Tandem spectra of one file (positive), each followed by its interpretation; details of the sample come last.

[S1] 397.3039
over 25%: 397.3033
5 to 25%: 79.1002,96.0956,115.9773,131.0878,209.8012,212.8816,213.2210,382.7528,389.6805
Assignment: Composition C20H42N2NaO4+; not identified further. This ion alone may not settle the call. Elutes at 3.9 min.

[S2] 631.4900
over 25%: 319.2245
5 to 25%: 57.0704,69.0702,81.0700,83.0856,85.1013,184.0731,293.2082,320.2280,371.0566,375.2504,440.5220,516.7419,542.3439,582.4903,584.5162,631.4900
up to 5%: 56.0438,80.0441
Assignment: Ion formula probably C37H68NaO6+. This ion alone may not settle the call. (p = 0.60). Elutes at 6.4 min.

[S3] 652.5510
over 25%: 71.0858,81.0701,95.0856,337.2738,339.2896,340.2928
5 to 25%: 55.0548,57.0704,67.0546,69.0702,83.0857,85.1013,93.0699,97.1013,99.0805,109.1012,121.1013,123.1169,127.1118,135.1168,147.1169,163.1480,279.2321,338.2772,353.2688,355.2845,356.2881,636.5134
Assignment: Ion formula probably C39H74NO6+. Elutes at 6.6 min.

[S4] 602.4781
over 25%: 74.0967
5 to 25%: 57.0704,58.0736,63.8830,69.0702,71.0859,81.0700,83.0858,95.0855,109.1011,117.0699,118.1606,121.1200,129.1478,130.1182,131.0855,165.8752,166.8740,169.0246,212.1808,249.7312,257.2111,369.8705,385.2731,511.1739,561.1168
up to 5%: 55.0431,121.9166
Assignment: Ion formula probably C37H64NO5+. (p = 0.55). Elutes at 7.9 min.

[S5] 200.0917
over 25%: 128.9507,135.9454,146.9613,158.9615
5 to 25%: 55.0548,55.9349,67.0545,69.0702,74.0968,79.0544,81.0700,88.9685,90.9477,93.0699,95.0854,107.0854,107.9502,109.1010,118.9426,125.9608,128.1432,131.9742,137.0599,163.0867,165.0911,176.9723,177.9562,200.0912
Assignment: Reads as inorganic or metal-containing ion. (p = 0.80). Elutes at 8.9 min.

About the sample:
Organism or sample type: Homo sapiens
Instrument: Q Exactive
Study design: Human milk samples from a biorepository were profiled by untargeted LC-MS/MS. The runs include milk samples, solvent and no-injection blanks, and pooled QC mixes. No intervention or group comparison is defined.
Material: human milk
